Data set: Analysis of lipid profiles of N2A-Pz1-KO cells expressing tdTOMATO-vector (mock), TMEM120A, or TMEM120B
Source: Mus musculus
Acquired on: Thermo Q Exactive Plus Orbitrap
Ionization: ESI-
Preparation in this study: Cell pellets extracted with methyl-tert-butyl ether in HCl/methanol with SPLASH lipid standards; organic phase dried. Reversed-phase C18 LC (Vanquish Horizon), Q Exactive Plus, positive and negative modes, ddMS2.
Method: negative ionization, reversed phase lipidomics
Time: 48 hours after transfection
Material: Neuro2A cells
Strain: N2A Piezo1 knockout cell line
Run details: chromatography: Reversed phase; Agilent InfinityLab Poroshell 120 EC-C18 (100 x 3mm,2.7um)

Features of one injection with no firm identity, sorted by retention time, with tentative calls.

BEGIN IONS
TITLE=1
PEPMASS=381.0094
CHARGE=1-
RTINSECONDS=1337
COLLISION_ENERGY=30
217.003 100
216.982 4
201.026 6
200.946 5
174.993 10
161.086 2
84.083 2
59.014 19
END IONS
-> Low-mass fragments fit 59.014 C2H3O2-. Ranked ion formulas (unconfirmed): C9H10N4O11P-, score 0.28; C10H14N4O6PS2-, score 0.11. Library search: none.

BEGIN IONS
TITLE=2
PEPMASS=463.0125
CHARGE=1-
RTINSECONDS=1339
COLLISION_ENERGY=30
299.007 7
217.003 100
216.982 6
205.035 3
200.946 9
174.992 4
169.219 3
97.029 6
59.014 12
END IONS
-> Low-mass fragments fit 59.014 C2H3O2-. Ranked ion formulas (unconfirmed): C15H15N2O11S2-, score 0.11. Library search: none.

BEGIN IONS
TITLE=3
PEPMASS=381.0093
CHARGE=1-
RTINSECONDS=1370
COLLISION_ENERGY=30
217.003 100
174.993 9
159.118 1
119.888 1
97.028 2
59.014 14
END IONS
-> Ranked ion formulas (unconfirmed): C9H10N4O11P-, score 0.53. The first would be C9H11N4O11P as [M-H]-. Assuming C9H10N4O11P-: fragment formulas: 217.003 C6H6N2O5P-, 174.993 C4H4N2O4P-, 59.014 C2H3O2-. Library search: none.
